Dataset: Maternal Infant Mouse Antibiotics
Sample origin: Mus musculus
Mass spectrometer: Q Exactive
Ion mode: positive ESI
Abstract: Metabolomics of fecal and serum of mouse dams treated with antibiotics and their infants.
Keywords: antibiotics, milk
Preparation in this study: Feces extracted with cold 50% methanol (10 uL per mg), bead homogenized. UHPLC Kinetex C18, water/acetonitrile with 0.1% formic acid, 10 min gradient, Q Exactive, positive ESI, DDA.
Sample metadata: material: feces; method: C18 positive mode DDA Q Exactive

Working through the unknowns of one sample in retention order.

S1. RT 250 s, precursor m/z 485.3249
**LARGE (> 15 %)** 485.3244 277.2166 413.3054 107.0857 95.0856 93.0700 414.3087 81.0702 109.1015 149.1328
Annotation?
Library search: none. Formula: undetermined. Small ions: 149.1328 C11H17+, 109.1015 C8H13+, 107.0857 C8H11+, 95.0856 C7H11+, 93.0700 C7H9+, 81.0702 C6H9+.

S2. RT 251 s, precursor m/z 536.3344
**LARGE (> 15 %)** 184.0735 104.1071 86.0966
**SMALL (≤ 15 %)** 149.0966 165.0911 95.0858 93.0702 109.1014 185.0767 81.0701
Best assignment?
A weak lead: LPC 18:2;O, C26H50NO8P, [M+H]+. (p = 0.76)

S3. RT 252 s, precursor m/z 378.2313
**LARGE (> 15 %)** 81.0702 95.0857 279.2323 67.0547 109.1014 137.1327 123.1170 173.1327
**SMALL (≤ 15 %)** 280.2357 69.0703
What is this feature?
C18H36NO5S+; most likely C18H32O5S as [M+NH4]+. No structure assigned. (p = 0.81)

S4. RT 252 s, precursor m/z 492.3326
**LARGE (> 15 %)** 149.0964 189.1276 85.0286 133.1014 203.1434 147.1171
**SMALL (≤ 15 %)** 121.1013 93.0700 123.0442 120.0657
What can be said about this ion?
C28H46NO6+; most likely C28H45NO6 as [M+H]+. No structure assigned. Likely class: Fatty Acyls. This scan alone may not settle the call. (p = 0.82).
Candidates for C28H45NO6 [M+H]+, with the chance of each: C[N+](C)(C)CC(CC(=O)[O-])OC(=O)CCCCCC=CCCCCCCCc1cc(O)cc(O)c1 (in silico) (0.14) | something else (0.86)

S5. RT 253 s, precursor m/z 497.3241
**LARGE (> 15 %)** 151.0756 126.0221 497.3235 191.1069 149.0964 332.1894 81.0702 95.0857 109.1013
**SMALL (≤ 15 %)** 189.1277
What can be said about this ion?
Ion formula probably C29H46NaO5+. This ion alone may not settle the call. (p = 0.54)

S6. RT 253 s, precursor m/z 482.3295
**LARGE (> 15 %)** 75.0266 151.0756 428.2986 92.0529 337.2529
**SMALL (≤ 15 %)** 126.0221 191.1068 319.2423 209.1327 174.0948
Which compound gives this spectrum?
Tentatively CSCCNC(=O)CCC(C)C1CCC2C3C(O)CC4CC(O)CCC4(C)C3CC(O)C12C or a related isomer (C27H47NO4S, [M+H]+). Likely class: Steroids and steroid derivatives. (p = 0.52).
Candidates for C27H47NO4S [M+H]+, with the chance of each: CSCCNC(=O)CCC(C)C1CCC2C3C(O)CC4CC(O)CCC4(C)C3CC(O)C12C (0.40) | CSCCNC(=O)CCC(C)C1CCC2C3C(O)C(O)C4CC(O)CCC4(C)C3CCC12C (0.13) | something else (0.47)

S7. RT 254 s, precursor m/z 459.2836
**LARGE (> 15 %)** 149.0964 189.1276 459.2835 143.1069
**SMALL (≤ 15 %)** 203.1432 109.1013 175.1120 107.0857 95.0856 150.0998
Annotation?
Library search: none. Candidate ion formulas, none certain: C24H40N2NaO5+ (100% of fragment height). Small ions: 149.0964 C10H13O+, 143.1069 C8H15O2+, 109.1013 C8H13+, 107.0857 C8H11+, 95.0856 C7H11+.

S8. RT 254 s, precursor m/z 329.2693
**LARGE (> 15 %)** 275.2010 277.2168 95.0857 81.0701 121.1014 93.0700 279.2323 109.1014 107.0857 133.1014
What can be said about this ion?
C19H37O4+; most likely C19H36O4 as [M+H]+. No structure assigned. (p = 0.82)

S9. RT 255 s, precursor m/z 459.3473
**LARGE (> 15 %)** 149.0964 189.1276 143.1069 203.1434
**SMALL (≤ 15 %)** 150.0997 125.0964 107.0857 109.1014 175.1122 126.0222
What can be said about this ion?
Ion formula probably C29H47O4+. (p = 0.74)

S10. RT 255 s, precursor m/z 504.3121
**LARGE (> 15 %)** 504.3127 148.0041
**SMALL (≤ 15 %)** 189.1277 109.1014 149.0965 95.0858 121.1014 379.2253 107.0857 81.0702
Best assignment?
Tentatively CSCCNC(=O)CCC(C)C1CCC2C3C(O)CC4CC(O)CCC4(C)C3CC(O)C12C or a related isomer (C27H47NO4S, [M+Na]+). Likely class: Steroids and steroid derivatives. This ion alone may not settle the call. (p = 0.51)

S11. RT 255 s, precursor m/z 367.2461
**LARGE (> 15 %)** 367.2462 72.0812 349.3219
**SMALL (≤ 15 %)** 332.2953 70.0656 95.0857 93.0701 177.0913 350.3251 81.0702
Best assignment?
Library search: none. Formula: undetermined. Small ions: 95.0857 C7H11+, 93.0701 C7H9+, 81.0702 C6H9+, 72.0812 C4H10N+, 70.0656 C4H8N+. Commonly read as 70.0656 (proline immonium), though other structures fit.

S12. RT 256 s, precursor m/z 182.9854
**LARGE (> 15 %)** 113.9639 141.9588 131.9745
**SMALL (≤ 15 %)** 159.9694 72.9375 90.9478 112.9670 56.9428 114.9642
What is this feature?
Reads as inorganic or metal-containing ion. (p = 0.80)

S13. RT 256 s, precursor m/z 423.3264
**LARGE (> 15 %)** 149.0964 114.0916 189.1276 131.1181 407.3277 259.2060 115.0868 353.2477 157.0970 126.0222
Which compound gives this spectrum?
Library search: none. Formula: undetermined. Small ions: 157.0970 C7H13N2O2+, 149.0964 C10H13O+, 131.1181 C6H15N2O+, 115.0868 C5H11N2O+, 114.0916 C6H12NO+.

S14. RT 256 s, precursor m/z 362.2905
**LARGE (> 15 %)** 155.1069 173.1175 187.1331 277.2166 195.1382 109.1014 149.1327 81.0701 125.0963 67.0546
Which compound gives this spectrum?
C19H40NO5+; most likely C19H36O5 as [M+NH4]+. No structure assigned. Likely class: Fatty Acyls. (p = 0.98)

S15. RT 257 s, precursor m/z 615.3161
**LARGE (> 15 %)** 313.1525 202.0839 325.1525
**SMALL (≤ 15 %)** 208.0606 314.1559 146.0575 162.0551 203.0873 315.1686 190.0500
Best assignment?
Likely Urobilinogen, CCC1=C(C)C(Cc2[nH]c(Cc3[nH]c(CC4NC(=O)C(C)=C4CC)c(C)c3CCC(=O)O)c(CCC(=O)O)c2C)NC1=O (C33H44N4O6, [M+Na]+). Likely class: Tetrapyrroles and derivatives. (p = 0.72).
Candidates for C33H44N4O6 [M+Na]+, with the chance of each: Urobilinogen, CCC1=C(C)C(Cc2[nH]c(Cc3[nH]c(CC4NC(=O)C(C)=C4CC)c(C)c3CCC(=O)O)c(CCC(=O)O)c2C)NC1=O (0.72) | CCC1=C(C)C(Cc2[nH]c(Cc3[nH]c(CC4NC(=O)C(CC)=C4C)c(C)c3CCC(=O)O)c(CCC(=O)O)c2C)NC1=O (0.08) | something else (0.20)

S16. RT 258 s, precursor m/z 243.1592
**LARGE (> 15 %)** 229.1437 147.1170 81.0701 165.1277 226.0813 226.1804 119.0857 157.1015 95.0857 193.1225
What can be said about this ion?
A weak lead: FA 12:2;O2 methyl ester, C13H22O4, [M+H]+. (p = 0.52)

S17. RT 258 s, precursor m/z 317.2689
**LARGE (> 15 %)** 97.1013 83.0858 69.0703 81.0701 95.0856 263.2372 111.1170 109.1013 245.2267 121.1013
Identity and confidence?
[M+H]+ of C18H36O4; probably 9,10-Dihydroxystearic acid, CCCCCCCCC(O)C(O)CCCCCCCC(=O)O or a near isomer. Likely class: Fatty Acyls. (p = 0.84)

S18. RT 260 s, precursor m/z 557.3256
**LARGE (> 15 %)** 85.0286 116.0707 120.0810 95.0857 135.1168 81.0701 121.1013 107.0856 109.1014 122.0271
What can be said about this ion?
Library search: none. Candidate ion formulas, none certain: C28H49N2O7S+ (96% of fragment height). Small ions: 135.1168 C10H15+, 120.0810 C8H10N+, 116.0707 C5H10NO2+, 109.1014 C8H13+, 107.0856 C8H11+, 95.0857 C7H11+, 85.0286 C4H5O2+, 81.0701 C6H9+. Commonly read as 120.0810 (phenylalanine immonium), though other structures fit.

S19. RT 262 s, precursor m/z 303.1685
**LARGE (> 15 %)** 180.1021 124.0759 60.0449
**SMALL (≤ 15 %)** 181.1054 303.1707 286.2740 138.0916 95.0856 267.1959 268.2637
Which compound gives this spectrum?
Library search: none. Formula: undetermined. Small ions: 124.0759 C7H10NO+, 60.0449 C2H6NO+.

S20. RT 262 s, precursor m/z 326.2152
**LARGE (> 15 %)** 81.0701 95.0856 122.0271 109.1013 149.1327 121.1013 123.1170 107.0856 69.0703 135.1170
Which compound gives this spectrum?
Tentatively S-farnesylcysteine, CC(C)=CCCC(C)=CCCC(C)=CCSCC(N)C(=O)O (C18H31NO2S, [M+H]+). Likely class: Prenol lipids. (p = 0.69).
Candidates for C18H31NO2S [M+H]+, with the chance of each: S-farnesylcysteine, CC(C)=CCCC(C)=CCCC(C)=CCSCC(N)C(=O)O (0.69) | CC(C)=CCCC(C)=CCCC(C)=CCNC(CS)C(=O)O (0.08) | something else (0.23)

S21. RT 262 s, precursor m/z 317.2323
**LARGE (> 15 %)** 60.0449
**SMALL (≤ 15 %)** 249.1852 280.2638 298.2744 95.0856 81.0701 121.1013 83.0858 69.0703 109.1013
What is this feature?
C17H33O5+; most likely C17H32O5 as [M+H]+. No structure assigned. Much of the strong signal is not assigned to this ion.

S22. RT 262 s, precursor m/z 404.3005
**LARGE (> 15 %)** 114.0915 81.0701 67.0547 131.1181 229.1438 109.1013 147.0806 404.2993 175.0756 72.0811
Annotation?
Composition C21H42NO6+; not identified further. This scan alone may not settle the call. (p = 0.96)

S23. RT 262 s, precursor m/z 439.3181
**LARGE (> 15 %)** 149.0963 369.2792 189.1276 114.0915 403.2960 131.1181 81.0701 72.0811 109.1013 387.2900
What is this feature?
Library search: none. Candidate ion formulas, none certain: C25H39N6O+ (90% of fragment height). Neutral losses: 2 H2O to 403.2960. Small ions: 149.0963 C10H13O+, 131.1181 C6H15N2O+, 114.0915 C6H12NO+, 109.1013 C8H13+, 81.0701 C6H9+, 72.0811 C4H10N+.

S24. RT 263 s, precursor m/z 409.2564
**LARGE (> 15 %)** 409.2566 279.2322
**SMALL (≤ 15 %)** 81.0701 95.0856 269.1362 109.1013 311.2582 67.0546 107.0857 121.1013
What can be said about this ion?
C21H38NaO6+; most likely C21H38O6 as [M+Na]+. No structure assigned. This ion alone may not settle the call. (p = 0.87)

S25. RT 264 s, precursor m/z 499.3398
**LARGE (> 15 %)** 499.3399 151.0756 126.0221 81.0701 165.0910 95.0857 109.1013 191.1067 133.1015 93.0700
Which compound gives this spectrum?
C29H48NaO5+; most likely C29H48O5 as [M+Na]+. No structure assigned. This scan alone may not settle the call. (p = 0.76).
Candidates for C29H48O5 [M+Na]+, with the chance of each: CC1=C(C)C(=O)C(CCC(C)(O)CCCC(C)CCCC(C)CCCC(C)C(=O)O)=C(C)C1=O (0.12) | Cc1c(C)c2c(c(C)c1O)CCC(C)(CCCC(C)CCCC(C)(O)CCCC(C)C(=O)O)O2 (in silico) (0.07) | something else (0.81)

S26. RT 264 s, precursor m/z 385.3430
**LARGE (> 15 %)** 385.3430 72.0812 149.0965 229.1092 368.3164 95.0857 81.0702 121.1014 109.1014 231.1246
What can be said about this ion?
Ion formula probably C22H45N2O3+. (p = 0.78)

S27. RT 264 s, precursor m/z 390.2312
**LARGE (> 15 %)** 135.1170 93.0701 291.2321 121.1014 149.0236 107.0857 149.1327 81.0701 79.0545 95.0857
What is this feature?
Ion formula probably C19H36NO5S+. This ion alone may not settle the call. (p = 0.58)

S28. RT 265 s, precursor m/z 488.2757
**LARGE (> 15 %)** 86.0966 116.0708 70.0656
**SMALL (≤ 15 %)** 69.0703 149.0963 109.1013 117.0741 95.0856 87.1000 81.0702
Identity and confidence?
Ion formula probably C26H38N3O6+. Likely class: Carboxylic acids and derivatives. This scan alone may not settle the call. (p = 0.87)

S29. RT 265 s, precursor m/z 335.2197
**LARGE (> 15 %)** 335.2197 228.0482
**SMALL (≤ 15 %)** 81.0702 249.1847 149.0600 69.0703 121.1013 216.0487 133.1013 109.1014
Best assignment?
Ion formula probably C18H32NaO4+. This scan alone may not settle the call. (p = 0.73)

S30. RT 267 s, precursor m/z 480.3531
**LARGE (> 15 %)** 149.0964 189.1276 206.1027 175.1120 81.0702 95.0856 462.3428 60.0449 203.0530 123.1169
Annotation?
Ion formula probably C24H50NO8+. This scan alone may not settle the call. (p = 0.86)

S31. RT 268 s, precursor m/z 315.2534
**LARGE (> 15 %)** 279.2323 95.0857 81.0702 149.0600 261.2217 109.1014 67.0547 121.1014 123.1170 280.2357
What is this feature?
A weak lead: FA 18:1;O2, C18H34O4, [M+H]+. (p = 0.53)

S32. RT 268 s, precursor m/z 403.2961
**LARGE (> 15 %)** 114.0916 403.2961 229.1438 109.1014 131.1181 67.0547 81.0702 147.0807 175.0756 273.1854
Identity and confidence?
Ion formula probably C24H39N2O3+. (p = 0.52)

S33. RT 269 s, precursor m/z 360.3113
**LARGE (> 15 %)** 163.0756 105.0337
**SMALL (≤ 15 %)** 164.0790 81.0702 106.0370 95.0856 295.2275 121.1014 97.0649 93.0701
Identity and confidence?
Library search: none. Candidate ion formulas, none certain: C20H42NO4+ (81% of fragment height). If right, neutral C20H38O4, [M+NH4]+.

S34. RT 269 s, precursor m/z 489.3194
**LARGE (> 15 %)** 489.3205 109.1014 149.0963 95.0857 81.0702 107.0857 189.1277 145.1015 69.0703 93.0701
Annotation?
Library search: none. Formula: undetermined. Small ions: 149.0963 C10H13O+, 145.1015 C11H13+, 109.1014 C8H13+, 107.0857 C8H11+, 95.0857 C7H11+, 93.0701 C7H9+, 81.0702 C6H9+, 69.0703 C5H9+.
